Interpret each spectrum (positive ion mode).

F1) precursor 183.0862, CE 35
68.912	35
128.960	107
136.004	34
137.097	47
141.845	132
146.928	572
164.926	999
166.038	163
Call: Ion formula probably C6H15O6+. This scan alone may not settle the call. Some main peaks are unassigned, so the spectrum may be mixed. RT = 1142 s

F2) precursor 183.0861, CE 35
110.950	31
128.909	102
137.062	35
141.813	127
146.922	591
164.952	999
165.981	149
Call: Ion formula probably C6H15O6+. This scan alone may not settle the call. Some main peaks are unassigned, so the spectrum may be mixed. RT = 1147 s

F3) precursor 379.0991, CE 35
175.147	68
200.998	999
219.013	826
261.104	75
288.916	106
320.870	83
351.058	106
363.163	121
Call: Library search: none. Tentative formulas, best first: C17H20ClN4O2S+ 0.43. RT = 1150 s

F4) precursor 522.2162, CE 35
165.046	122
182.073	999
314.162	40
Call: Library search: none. Tentative formulas, best first: C26H36NO8S+ 0.12. RT = 1155 s

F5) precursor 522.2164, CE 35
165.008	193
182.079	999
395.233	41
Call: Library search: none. No confident formula. RT = 1165 s

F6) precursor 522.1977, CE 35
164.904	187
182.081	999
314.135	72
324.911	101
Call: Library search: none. Tentative formulas, best first: C25H32NO11+ 0.22. The spectrum may be mixed. RT = 1182 s

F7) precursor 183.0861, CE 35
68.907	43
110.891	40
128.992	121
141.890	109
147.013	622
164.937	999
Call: Ion formula probably C6H15O6+. Some main peaks are unassigned, so the spectrum may be mixed. RT = 1205 s

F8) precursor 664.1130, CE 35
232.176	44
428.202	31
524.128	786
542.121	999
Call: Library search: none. No confident formula. RT = 1218 s

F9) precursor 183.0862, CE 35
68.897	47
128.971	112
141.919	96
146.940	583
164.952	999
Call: Ion formula probably C6H15O6+. Some main peaks are unassigned, so the spectrum may be mixed. RT = 1237 s

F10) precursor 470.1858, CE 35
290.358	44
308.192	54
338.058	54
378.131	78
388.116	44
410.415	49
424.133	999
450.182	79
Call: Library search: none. No confident formula. RT = 1266 s

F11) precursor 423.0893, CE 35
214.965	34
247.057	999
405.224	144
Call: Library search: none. Tentative formulas, best first: C17H20NaO11+ 0.29; C23H19O6S+ 0.27. Mass differences fit C6H8O6 to 247.057. RT = 1272 s

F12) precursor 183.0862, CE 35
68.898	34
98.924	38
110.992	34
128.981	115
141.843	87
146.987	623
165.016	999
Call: Ion formula probably C6H15O6+. Some main peaks are unassigned, so the spectrum may be mixed. RT = 1294 s

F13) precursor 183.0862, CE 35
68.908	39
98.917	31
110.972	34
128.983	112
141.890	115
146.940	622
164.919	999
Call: Ion formula probably C6H15O6+. Some main peaks are unassigned, so the spectrum may be mixed. RT = 1321 s

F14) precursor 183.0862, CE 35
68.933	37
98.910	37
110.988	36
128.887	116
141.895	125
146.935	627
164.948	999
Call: Ion formula probably C6H15O6+. Some main peaks are unassigned, so the spectrum may be mixed. RT = 1326 s

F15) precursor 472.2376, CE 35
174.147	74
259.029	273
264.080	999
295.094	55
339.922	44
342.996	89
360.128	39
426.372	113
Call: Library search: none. No confident formula. RT = 1341 s

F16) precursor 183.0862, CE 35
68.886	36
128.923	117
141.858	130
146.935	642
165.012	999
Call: Ion formula probably C6H15O6+. Some main peaks are unassigned, so the spectrum may be mixed. RT = 1350 s

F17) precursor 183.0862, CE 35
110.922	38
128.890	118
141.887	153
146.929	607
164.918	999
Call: Ion formula probably C6H15O6+. Some main peaks are unassigned, so the spectrum may be mixed. RT = 1355 s

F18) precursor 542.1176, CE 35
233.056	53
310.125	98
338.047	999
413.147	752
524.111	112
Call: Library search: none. Tentative formulas, best first: C24H26NNaO10P+ 0.58. If right, neutral C24H26NO10P, [M+Na]+. Under C24H26NNaO10P+: fragment formulas: 524.111 C24H24NNaO9P+, 233.056 C7H15NaO5P+. RT = 1391 s

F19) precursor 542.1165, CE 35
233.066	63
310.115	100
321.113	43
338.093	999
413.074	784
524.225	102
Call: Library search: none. Tentative formulas, best first: C26H21N3NaO9+ 0.39. Mass differences fit C5H7NO3 to 413.074. RT = 1413 s

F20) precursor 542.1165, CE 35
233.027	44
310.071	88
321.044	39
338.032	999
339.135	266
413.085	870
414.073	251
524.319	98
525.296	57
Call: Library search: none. Tentative formulas, best first: C26H21N3NaO9+ 0.38. RT = 1414 s

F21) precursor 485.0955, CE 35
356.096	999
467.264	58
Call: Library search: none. No confident formula. RT = 1422 s

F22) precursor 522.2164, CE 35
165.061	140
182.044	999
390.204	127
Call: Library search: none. Tentative formulas, best first: C26H36NO8S+ 0.10. RT = 1436 s

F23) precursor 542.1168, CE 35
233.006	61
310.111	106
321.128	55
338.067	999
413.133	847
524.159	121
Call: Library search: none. Tentative formulas, best first: C26H21N3NaO9+ 0.37. RT = 1441 s

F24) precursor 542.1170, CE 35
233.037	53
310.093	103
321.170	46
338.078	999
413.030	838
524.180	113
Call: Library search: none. Tentative formulas, best first: C23H25KN3O10+ 0.10. RT = 1446 s

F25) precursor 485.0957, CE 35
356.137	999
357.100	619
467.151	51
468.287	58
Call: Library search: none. Tentative formulas, best first: C21H22KN2O9+ 0.22. RT = 1452 s

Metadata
Listed for the study as a whole: Petroselinum crispum, blank sample
Instrument: LTQ-FT (Thermo Fisher Scientific)
Run details: organism: Petroselinum crispum; cultivar: Paramount; treatment: cultivation shelf grown, 34S labeled; tissue: root
Study: LC-MS analysis of parsley
